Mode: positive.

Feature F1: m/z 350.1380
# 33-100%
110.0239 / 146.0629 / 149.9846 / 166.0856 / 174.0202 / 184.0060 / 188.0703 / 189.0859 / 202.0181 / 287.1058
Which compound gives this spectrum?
Best ion formula, uncertain: C13H24N3O6S+. A better scan would help confirm this. Observed at 0.9 min.
Peaks: 110.0239 = C5H4NO2+; 146.0629 = C6H12NOS+; 149.9846 = C3H4NO4S+; 166.0856 = C9H12NO2+; 184.0060 = C7H6NO3S+; 188.0703 = C11H10NO2+; 189.0859 = C7H13N2O4+; 202.0181 = C10H6N2OS+•; 287.1058 = C12H19N2O4S+

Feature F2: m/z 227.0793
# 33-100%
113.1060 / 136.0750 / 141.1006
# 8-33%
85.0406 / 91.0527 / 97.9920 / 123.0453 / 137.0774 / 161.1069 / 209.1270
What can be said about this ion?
No formula scored well. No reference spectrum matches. Observed at 1.0 min.

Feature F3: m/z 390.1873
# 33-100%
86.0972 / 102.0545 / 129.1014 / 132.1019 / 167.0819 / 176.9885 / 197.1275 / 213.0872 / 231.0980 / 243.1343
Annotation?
Best ion formula, uncertain: C16H28N3O8+. Observed at 1.0 min.
Chance of each structure for C16H27N3O8 [M+H]+: 19% Glu-Glu-Leu, CC(C)CC(NC(=O)C(CCC(=O)O)NC(=O)C(N)CCC(=O)O)C(=O)O; 12% Glu-Glu-Ile, CCC(C)C(NC(=O)C(CCC(=O)O)NC(=O)C(N)CCC(=O)O)C(=O)O; 6% Ile-Glu-Glu, CCC(C)C(N)C(=O)NC(CCC(=O)O)C(=O)NC(CCC(=O)O)C(=O)O; 63% something else
Peaks: 86.0972 = C5H12N+; 102.0545 = C4H8NO2+; 129.1014 = C6H13N2O+; 132.1019 = C6H14NO2+; 167.0819 = C8H11N2O2+; 197.1275 = C10H17N2O2+; 213.0872 = C9H13N2O4+; 231.0980 = C9H15N2O5+; 243.1343 = C11H19N2O4+

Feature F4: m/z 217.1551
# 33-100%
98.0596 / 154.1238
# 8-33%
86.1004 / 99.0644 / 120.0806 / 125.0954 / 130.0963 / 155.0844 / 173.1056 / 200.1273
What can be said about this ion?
Best ion formula, uncertain: C10H21N2O3+. Observed at 1.1 min.
Peaks: 98.0596 = C5H8NO+; 120.0806 = C8H10N+; 125.0954 = C8H13O+; 200.1273 = C10H18NO3+

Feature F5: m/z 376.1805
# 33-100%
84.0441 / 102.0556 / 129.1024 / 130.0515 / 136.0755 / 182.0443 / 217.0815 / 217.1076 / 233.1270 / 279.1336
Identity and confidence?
Small ions: 129.1024 C6H13N2O+, 102.0556 C4H8NO2+, 84.0441 C4H6NO+. Often a marker: 84.0441 (glutamate or glutamine fragment); isomers are possible. No formula scored well. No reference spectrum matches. Observed at 1.2 min.

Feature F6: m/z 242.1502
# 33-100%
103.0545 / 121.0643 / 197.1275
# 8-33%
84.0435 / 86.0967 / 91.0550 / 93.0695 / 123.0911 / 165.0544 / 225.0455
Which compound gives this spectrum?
Precursor loses CH3NO to 197.1275. Small ions: 123.0911 C7H11N2+, 103.0545 C8H7+, 93.0695 C7H9+, 91.0550 C7H7+, 86.0967 C5H12N+, 84.0435 C4H6NO+. Often a marker: 91.0550 (benzyl or tropylium), 86.0967 (leucine or isoleucine immonium), 84.0435 (glutamate or glutamine fragment); isomers are possible. No formula scored well. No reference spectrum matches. Observed at 1.2 min.

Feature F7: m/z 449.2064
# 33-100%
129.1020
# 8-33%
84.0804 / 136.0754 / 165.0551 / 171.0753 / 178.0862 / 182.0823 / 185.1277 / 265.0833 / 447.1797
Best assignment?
Ion C18H33N4O7S+, likely [M+H]+ of C18H32N4O7S; structure open. Observed at 1.2 min.
Peaks: 84.0804 = C5H10N+; 129.1020 = C6H13N2O+; 136.0754 = C8H10NO+; 165.0551 = C9H9O3+; 171.0753 = C7H11N2O3+; 178.0862 = C10H12NO2+; 185.1277 = C9H17N2O2+

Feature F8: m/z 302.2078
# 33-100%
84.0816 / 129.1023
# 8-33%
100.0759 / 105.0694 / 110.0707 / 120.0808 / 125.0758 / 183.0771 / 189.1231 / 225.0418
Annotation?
Best ion formula, uncertain: C14H28N3O4+. A better scan would help confirm this. Observed at 1.2 min.
Chance of each structure for C14H27N3O4 [M+H]+: 13% CC(=O)NC(CC(C)C)C(=O)NC(CCCCN)C(=O)O; 87% something else
Peaks: 84.0816 = C5H10N+; 100.0759 = C5H10NO+; 105.0694 = C8H9+; 110.0707 = C5H8N3+; 120.0808 = C8H10N+; 129.1023 = C6H13N2O+; 189.1231 = C8H17N2O3+

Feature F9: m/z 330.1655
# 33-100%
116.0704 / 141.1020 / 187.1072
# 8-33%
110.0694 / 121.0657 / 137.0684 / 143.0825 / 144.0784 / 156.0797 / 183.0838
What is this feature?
Small ions: 116.0704 C5H10NO2+. Formula candidates: C14H24N3O6+, score 0.11. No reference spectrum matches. Observed at 1.2 min.

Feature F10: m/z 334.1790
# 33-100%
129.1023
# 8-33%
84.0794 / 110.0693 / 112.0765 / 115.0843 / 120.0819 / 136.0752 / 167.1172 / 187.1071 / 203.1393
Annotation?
Best ion formula, uncertain: C14H28N3O4S+. Observed at 1.2 min.
Peaks: 112.0765 = C6H10NO+; 129.1023 = C6H13N2O+; 136.0752 = C8H10NO+; 167.1172 = C9H15N2O+; 187.1071 = C8H15N2O3+; 203.1393 = C9H19N2O3+

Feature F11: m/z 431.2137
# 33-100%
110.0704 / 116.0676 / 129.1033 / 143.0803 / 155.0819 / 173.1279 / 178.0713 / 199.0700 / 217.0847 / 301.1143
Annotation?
Best ion formula, uncertain: C18H31N4O8+. This spectrum alone may not be enough to confirm it. Observed at 1.3 min.
Peaks: 110.0704 = C5H8N3+; 155.0819 = C7H11N2O2+; 173.1279 = C8H17N2O2+; 178.0713 = C6H12NO5+; 199.0700 = C8H11N2O4+; 217.0847 = C13H13O3+; 301.1143 = C11H17N4O6+

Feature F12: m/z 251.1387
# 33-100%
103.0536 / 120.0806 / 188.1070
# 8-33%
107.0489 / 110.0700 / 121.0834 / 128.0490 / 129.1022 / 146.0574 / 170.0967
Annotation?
Ion C13H19N2O3+, likely [M+H]+ of C13H18N2O3; structure open. Observed at 1.3 min.
Peaks: 103.0536 = C8H7+; 107.0489 = C7H7O+; 120.0806 = C8H10N+; 128.0490 = C9H6N+; 129.1022 = C6H13N2O+; 170.0967 = C12H12N+; 188.1070 = C12H14NO+

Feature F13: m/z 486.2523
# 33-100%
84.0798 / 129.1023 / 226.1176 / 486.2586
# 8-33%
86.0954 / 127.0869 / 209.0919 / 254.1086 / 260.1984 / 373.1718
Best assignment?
Small ions: 129.1023 C6H13N2O+, 127.0869 C6H11N2O+, 86.0954 C5H12N+, 84.0798 C5H10N+. Often a marker: 86.0954 (leucine or isoleucine immonium), 84.0798 (lysine or pipecolate immonium); isomers are possible. No formula scored well. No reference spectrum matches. Observed at 1.3 min.

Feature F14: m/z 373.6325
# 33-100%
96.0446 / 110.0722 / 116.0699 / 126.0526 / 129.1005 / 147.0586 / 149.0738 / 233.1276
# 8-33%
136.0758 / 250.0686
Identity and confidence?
Small ions: 136.0758 C8H10NO+, 116.0699 C5H10NO2+, 96.0446 C5H6NO+. Often a marker: 136.0758 (tyrosine immonium); isomers are possible. No formula scored well. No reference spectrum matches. Observed at 1.3 min.

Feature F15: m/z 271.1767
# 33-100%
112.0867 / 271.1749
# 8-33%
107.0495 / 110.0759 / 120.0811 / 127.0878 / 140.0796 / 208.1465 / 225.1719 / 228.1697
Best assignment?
Precursor loses HNCO to 228.1697, CH2O2 to 225.1719. Small ions: 120.0811 C8H10N+, 107.0495 C7H7O+. Often a marker: 120.0811 (phenylalanine immonium); isomers are possible. Formula candidates: C12H23N4O3+, score 0.16. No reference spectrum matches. Observed at 1.4 min.

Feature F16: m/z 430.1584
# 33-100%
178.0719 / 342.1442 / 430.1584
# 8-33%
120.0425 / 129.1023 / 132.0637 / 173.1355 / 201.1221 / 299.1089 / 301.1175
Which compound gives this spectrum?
Small ions: 129.1023 C6H13N2O+. No formula scored well. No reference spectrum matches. Observed at 1.5 min.

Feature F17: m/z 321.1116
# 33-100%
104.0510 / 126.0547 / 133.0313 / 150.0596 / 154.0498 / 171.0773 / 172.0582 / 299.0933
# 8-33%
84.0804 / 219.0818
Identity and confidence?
Ion C12H21N2O6S+, likely [M+H]+ of C12H20N2O6S; structure open. Observed at 1.5 min.
Chance of each structure for C12H20N2O6S [M+H]+: 5% CCC(=O)NC(CC(=O)O)C(=O)NC(CCSC)C(=O)O (in silico); 3% CSCCC(NC(=O)C(CCC(=O)O)NC(C)=O)C(=O)O (in silico); 3% CSCCC(NC(=O)C(C)NC(=O)CCC(=O)O)C(=O)O (in silico); 89% something else
Peaks: 84.0804 = C5H10N+; 126.0547 = C6H8NO2+; 133.0313 = C5H9O2S+; 154.0498 = C7H8NO3+; 171.0773 = C7H11N2O3+

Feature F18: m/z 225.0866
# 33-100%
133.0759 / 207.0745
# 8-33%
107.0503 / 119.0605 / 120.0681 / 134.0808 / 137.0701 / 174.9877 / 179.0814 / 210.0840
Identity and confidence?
Ion C10H13N2O4+, likely [M+H]+ of C10H12N2O4; structure open. Observed at 1.5 min.
Chance of each structure for C10H12N2O4 [M+H]+: 38% 3-[5-(2-carboxyethyl)pyrazin-2-yl]propanoic acid, O=C(O)CCc1cnc(CCC(=O)O)cn1; 3% 2-[4-(carboxymethylamino)anilino]acetic acid, O=C(O)CNc1ccc(NCC(=O)O)cc1; 59% something else
Peaks: 119.0605 = C7H7N2+; 120.0681 = C7H8N2+•; 133.0759 = C8H9N2+; 137.0701 = C7H9N2O+; 179.0814 = C9H11N2O2+

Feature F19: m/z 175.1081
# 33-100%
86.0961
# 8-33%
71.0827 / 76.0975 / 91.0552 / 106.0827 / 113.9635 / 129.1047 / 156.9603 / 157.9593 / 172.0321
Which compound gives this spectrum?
Best ion formula, uncertain: C7H15N2O3+. Much of the strong signal is not assigned to this ion. Observed at 1.6 min.

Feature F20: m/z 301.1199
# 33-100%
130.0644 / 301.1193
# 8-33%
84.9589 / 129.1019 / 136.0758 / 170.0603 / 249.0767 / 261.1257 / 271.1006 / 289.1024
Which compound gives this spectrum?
Small ions: 136.0758 C8H10NO+, 130.0644 C9H8N+. Often a marker: 136.0758 (tyrosine immonium), 130.0644 (indole methylene); isomers are possible. Formula candidates: C16H17N2O4+, score 0.14. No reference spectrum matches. Observed at 1.6 min.

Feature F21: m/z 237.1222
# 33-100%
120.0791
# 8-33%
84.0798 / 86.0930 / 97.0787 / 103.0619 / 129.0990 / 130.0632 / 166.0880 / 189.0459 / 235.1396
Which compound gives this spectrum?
Best ion formula, uncertain: C12H17N2O3+. A better scan would help confirm this. Much of the strong signal is not assigned to this ion. Observed at 1.7 min.

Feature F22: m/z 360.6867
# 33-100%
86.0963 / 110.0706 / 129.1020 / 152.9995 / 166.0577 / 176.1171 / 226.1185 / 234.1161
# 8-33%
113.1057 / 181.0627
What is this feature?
Small ions: 110.0706 C5H8N3+, 86.0963 C5H12N+. Often a marker: 110.0706 (histidine immonium), 86.0963 (leucine or isoleucine immonium); isomers are possible. No formula scored well. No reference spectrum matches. Observed at 1.7 min.

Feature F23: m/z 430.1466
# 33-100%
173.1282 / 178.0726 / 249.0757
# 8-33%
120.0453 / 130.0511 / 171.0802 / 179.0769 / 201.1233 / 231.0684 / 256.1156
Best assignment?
No formula scored well. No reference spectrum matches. Observed at 1.8 min.

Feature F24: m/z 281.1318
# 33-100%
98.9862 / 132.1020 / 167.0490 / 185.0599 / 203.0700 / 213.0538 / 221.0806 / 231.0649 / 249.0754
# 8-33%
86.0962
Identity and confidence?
Small ions: 86.0962 C5H12N+. Often a marker: 86.0962 (leucine or isoleucine immonium); isomers are possible. No formula scored well. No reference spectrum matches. Observed at 1.9 min.

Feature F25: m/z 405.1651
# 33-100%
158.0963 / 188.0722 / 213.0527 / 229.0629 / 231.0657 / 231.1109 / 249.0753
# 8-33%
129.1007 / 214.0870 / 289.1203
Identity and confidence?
Small ions: 158.0963 C11H12N+. No formula scored well. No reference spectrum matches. Observed at 1.9 min.

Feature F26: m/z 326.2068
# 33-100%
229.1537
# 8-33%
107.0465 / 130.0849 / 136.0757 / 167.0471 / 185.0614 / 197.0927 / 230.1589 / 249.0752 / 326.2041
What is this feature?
Best ion formula, uncertain: C16H28N3O4+. Observed at 1.9 min.
Chance of each structure for C16H27N3O4 [M+H]+: 21% CC(C)C(NC(=O)C1CCN(C(=O)C2CCCN2)CC1)C(=O)O; 13% Pro-Pro-Ile, CCC(C)C(NC(=O)C1CCCN1C(=O)C1CCCN1)C(=O)O; 6% Pro-Pro-Leu, CC(C)CC(NC(=O)C1CCCN1C(=O)C1CCCN1)C(=O)O; 60% something else
Peaks: 136.0757 = C8H10NO+; 197.0927 = C9H13N2O3+; 229.1537 = C11H21N2O3+; 326.2041 = precursor

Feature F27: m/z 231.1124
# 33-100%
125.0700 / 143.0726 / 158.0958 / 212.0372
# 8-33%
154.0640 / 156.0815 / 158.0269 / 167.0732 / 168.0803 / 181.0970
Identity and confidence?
Likely Tetrahydroharman-3-carboxylic acid, CC1NC(C(=O)O)Cc2c1[nH]c1ccccc21 or a close isomer (C13H14N2O2, [M+H]+). Observed at 1.9 min.
Chance of each structure for C13H14N2O2 [M+H]+: 45% Tetrahydroharman-3-carboxylic acid, CC1NC(C(=O)O)Cc2c1[nH]c1ccccc21; 4% CC1c2c([nH]c3ccccc23)CNC1C(=O)O; 4% CC1NCC(C(=O)O)c2c1[nH]c1ccccc21; 47% something else
Peaks: 125.0700 = C6H9N2O+; 143.0726 = C10H9N+•; 154.0640 = C11H8N+; 156.0815 = C11H10N+; 158.0958 = C11H12N+; 167.0732 = C12H9N+•; 168.0803 = C12H10N+; 181.0970 = C9H13N2O2+

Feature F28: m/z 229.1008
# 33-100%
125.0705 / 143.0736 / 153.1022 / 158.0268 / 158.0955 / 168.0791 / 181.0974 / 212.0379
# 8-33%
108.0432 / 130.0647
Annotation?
The ion is C10H17N2O2S+. A better scan would help confirm this. Observed at 1.9 min.

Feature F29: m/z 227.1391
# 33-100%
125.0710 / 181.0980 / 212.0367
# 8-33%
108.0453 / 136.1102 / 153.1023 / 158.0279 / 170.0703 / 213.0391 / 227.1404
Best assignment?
Ion C11H19N2O3+, likely [M+H]+ of C11H18N2O3; structure open. A better scan would help confirm this. Observed at 1.9 min.
Peaks: 108.0453 = C6H6NO+; 125.0710 = C6H9N2O+; 153.1023 = C8H13N2O+; 181.0980 = C9H13N2O2+; 227.1404 = precursor

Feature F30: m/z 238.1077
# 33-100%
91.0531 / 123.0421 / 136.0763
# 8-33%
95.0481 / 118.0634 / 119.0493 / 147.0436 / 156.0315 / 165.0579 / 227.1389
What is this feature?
Ion C12H16NO4+, likely [M+H]+ of C12H15NO4; structure open. Class: Carboxylic acids and derivatives. Observed at 2.0 min.
Peaks: 91.0531 = C7H7+; 95.0481 = C6H7O+; 119.0493 = C8H7O+; 136.0763 = C8H10NO+; 147.0436 = C9H7O2+; 165.0579 = C12H7N+•

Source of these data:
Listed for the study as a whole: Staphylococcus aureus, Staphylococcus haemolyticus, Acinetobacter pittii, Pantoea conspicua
Instrument: maXis
Method: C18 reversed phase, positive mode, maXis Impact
Extract: 50% methanol
Material: bacterial isolate extract
Project: Metabolome vs Metagenome Project
Tags: Bacteria, ISS
Repository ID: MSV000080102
